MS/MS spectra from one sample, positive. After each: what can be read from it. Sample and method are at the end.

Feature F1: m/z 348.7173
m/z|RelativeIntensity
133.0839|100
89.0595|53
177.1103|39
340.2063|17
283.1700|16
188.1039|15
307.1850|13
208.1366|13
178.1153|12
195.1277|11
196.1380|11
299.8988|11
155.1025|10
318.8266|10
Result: Low-mass fragments fit 89.0595 C4H9O2+. Possible markers: 89.0595 (polyethylene glycol unit). Retention time: 3.1 min.

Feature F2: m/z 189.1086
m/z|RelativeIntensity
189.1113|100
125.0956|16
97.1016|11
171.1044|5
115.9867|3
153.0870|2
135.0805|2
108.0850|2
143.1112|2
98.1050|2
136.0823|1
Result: Precursor loses 2 H2O to 153.0870. Retention time: 3.1 min.

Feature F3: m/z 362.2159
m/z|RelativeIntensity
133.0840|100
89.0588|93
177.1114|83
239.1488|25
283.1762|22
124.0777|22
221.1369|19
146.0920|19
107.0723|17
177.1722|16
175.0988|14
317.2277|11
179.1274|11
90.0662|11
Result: Low-mass fragments fit 124.0777 C7H10NO+, 89.0588 C4H9O2+. Possible markers: 89.0588 (polyethylene glycol unit). Retention time: 3.2 min.

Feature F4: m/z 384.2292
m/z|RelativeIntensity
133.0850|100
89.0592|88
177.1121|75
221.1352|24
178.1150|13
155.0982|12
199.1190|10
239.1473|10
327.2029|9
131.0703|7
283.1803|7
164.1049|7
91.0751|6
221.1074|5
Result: Low-mass fragments fit 91.0751 C4H11O2+, 89.0592 C4H9O2+. Possible markers: 89.0592 (polyethylene glycol unit). Retention time: 3.2 min.

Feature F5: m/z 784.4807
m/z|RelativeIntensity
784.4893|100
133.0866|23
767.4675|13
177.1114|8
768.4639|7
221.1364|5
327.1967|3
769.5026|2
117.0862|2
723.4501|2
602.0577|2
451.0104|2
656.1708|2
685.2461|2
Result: Best ion formula, uncertain: C34H74NO18+. A better scan would help confirm this. Estimated probability 0.59. Retention time: 3.2 min.
Peaks: 784.4893 = precursor | 768.4639 = C33H70NO18+ | 767.4675 = C34H71O18+ | 327.1967 = C21H27O3+ | 221.1364 = C10H21O5+ | 177.1114 = C8H17O4+ | 133.0866 = C6H13O3+

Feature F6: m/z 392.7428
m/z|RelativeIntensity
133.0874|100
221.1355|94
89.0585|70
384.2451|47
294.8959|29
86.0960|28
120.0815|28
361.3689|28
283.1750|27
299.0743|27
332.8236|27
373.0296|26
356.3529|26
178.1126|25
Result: Low-mass fragments fit 89.0585 C4H9O2+, 86.0960 C5H12N+. Possible markers: 89.0585 (polyethylene glycol unit), 86.0960 (leucine or isoleucine immonium). Retention time: 3.2 min.

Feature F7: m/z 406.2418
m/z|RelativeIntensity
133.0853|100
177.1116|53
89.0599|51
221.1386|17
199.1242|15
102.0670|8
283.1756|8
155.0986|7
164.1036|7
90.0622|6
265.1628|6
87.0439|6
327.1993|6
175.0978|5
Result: Low-mass fragments fit 89.0599 C4H9O2+, 87.0439 C4H7O2+. Possible markers: 89.0599 (polyethylene glycol unit). Retention time: 3.3 min.

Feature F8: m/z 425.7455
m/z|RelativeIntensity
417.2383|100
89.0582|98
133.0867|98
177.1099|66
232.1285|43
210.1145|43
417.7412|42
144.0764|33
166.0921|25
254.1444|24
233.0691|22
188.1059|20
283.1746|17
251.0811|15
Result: Low-mass fragments fit 89.0582 C4H9O2+. Possible markers: 89.0582 (polyethylene glycol unit). Retention time: 3.3 min.

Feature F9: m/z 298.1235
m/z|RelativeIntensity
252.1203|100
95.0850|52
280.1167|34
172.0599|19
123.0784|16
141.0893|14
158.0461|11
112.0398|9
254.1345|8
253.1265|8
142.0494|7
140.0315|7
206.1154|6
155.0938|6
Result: Ranked ion formulas (unconfirmed): C9H20N3O8+ (score 0.31, explains 91%). Precursor loses CH2O2 to 252.1203. Retention time: 3.3 min.

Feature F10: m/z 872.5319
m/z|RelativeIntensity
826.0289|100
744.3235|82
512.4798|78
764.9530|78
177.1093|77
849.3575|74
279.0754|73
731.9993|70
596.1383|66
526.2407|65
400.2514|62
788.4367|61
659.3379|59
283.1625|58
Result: Best ion formula, uncertain: C38H82NO20+. A better scan would help confirm this. Much of the strong signal is not assigned to this ion. Retention time: 3.3 min.

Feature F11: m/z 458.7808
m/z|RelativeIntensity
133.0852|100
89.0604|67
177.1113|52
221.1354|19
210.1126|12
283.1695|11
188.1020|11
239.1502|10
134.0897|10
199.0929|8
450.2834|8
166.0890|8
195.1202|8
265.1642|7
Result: Low-mass fragments fit 89.0604 C4H9O2+. Possible markers: 89.0604 (polyethylene glycol unit). Retention time: 3.4 min.

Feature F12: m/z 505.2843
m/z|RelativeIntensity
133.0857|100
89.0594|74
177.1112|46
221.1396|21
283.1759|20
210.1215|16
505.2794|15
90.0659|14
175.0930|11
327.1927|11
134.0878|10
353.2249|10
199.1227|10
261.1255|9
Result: Best ion formula, uncertain: C21H45O13+. A better scan would help confirm this. Estimated probability 0.89. Retention time: 3.5 min.
Peaks: 283.1759 = C12H27O7+ | 261.1255 = C19H17O+ | 221.1396 = C10H21O5+ | 177.1112 = C8H17O4+ | 133.0857 = C6H13O3+ | 89.0594 = C4H9O2+

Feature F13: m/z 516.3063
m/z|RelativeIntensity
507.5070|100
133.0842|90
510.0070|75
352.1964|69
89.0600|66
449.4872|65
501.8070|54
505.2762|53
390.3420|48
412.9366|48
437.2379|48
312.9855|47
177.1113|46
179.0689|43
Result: Low-mass fragments fit 89.0600 C4H9O2+. Possible markers: 89.0600 (polyethylene glycol unit). Retention time: 3.5 min.

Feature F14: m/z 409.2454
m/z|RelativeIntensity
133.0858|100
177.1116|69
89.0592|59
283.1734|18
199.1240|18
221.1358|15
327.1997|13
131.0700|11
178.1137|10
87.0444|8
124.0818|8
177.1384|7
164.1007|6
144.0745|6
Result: Likely formula C19H36O9 ([M+H]+, ion C19H37O9+). A better scan would help confirm this. Estimated probability 0.71. Retention time: 3.6 min.
Peaks: 327.1997 = C14H31O8+ | 283.1734 = C12H27O7+ | 177.1116 = C8H17O4+ | 133.0858 = C6H13O3+ | 131.0700 = C6H11O3+ | 89.0592 = C4H9O2+ | 87.0444 = C4H7O2+
Ranked candidates for C19H36O9 [M+H]+: C#CCOCCOCCOCCOCCOCCOCCOCCOCCO, p=0.25 | other, p=0.75

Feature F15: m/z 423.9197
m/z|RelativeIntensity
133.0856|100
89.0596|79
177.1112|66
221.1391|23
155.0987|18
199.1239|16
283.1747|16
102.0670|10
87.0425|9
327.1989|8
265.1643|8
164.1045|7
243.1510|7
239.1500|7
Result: Low-mass fragments fit 89.0596 C4H9O2+, 87.0425 C4H7O2+. Possible markers: 89.0596 (polyethylene glycol unit). Retention time: 3.7 min.

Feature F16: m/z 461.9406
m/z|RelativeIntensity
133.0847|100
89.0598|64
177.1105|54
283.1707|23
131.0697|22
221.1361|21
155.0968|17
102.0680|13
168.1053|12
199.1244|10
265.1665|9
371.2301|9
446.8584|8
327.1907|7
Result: Low-mass fragments fit 89.0598 C4H9O2+. Possible markers: 89.0598 (polyethylene glycol unit). Retention time: 3.7 min.

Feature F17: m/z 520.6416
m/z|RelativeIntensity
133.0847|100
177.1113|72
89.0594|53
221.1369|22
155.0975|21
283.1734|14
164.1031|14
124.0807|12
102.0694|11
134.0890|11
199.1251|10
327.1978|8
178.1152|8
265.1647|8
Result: Low-mass fragments fit 89.0594 C4H9O2+. Possible markers: 89.0594 (polyethylene glycol unit). Retention time: 3.8 min.

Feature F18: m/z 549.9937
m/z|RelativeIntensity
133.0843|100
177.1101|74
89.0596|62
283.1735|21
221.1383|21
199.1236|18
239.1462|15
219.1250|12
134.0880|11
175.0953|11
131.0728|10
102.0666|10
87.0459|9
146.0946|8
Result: Low-mass fragments fit 89.0596 C4H9O2+, 87.0459 C4H7O2+. Possible markers: 89.0596 (polyethylene glycol unit). Retention time: 3.9 min.

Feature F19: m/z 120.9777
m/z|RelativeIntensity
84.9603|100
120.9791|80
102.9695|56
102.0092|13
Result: Likely inorganic or metal-containing ion. A better scan would help confirm this. Estimated probability 0.73. Retention time: 4.1 min.

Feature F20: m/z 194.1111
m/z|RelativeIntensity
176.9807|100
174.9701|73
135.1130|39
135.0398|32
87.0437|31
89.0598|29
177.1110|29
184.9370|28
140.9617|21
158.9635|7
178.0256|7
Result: Likely inorganic or metal-containing ion. A better scan would help confirm this. Estimated probability 0.58. Retention time: 4.2 min.

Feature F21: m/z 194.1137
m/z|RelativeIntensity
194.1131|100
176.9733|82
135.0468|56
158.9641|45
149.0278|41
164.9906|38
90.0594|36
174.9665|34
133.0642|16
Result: Likely inorganic or metal-containing ion. A better scan would help confirm this. Estimated probability 0.76. Retention time: 4.2 min.

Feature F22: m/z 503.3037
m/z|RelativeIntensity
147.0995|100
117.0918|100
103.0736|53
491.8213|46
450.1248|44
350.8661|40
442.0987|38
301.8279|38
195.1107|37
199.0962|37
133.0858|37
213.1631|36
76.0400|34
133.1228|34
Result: Low-mass fragments fit 133.1228 C7H17O2+, 76.0400 C2H6NO2+. Retention time: 4.5 min.

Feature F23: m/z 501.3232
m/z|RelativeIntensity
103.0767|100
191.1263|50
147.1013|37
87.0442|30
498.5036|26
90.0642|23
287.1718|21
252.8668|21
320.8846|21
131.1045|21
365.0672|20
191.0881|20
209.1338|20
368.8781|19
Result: Low-mass fragments fit 87.0442 C4H7O2+. Retention time: 4.5 min.

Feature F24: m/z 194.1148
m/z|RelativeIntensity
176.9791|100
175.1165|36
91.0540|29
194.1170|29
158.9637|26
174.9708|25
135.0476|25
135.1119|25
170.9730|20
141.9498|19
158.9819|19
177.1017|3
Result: Likely inorganic or metal-containing ion. A better scan would help confirm this. Estimated probability 0.70. Retention time: 4.6 min.

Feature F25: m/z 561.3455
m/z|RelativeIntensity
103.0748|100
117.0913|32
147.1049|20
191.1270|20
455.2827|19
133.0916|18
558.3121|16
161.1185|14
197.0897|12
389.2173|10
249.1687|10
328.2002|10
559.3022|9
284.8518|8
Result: Likely formula C25H52O13 ([M+H]+, ion C25H53O13+). A better scan would help confirm this. Estimated probability 0.84. Retention time: 4.9 min.
Peaks: 455.2827 = C21H43O10+ | 249.1687 = C12H25O5+ | 191.1270 = C9H19O4+ | 161.1185 = C8H17O3+ | 117.0913 = C6H13O2+ | 103.0748 = C5H11O2+
Ranked candidates for C25H52O13 [M+H]+: COCCOCCOCCOCCOCCOCCOCCOCCOCCOCCOCCOCCO, p=0.35 | other, p=0.65

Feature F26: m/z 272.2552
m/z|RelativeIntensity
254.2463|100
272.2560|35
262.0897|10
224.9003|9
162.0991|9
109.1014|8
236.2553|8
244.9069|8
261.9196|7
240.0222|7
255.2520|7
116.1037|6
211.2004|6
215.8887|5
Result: The ion is C16H34NO2+. A better scan would help confirm this. Estimated probability 0.92. Retention time: 4.9 min.
Peaks: 272.2560 = precursor | 254.2463 = C16H32NO+ | 109.1014 = C8H13+

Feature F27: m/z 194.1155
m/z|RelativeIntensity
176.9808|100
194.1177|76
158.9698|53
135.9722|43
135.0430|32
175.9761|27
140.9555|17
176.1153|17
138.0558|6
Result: Likely inorganic or metal-containing ion. A better scan would help confirm this. Estimated probability 0.59. Retention time: 5.0 min.

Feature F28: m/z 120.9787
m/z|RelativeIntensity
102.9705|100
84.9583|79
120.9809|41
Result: Likely inorganic or metal-containing ion. A better scan would help confirm this. Estimated probability 0.74. Retention time: 5.0 min.

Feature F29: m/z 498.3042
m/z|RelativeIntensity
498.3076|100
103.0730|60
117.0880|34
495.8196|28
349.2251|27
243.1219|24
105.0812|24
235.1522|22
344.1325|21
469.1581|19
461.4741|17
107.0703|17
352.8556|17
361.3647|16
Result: Likely formula C21H43N3O10 ([M+H]+, ion C21H44N3O10+). A better scan would help confirm this. Estimated probability 0.70. Retention time: 5.3 min.
Peaks: 498.3076 = precursor | 344.1325 = C10H22N3O10+ | 243.1219 = C12H19O5+ | 235.1522 = C11H23O5+ | 107.0703 = C4H11O3+
Ranked candidates for C21H43N3O10 [M+H]+: COCCOCCOCCOCCOCCOCCOCCOCCOCCOCCN=[N+]=[N-], p=0.25 | other, p=0.75

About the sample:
Source: Homo sapiens
MS platform: maXis
This injection: extract: ethanol-water 1:1; method: C18 reverse phase, ESI positive, maXis; clinical group: healthy; material: facial skin swab
Project: Shiseido skin samples
Keywords: skin, beauty products
MassIVE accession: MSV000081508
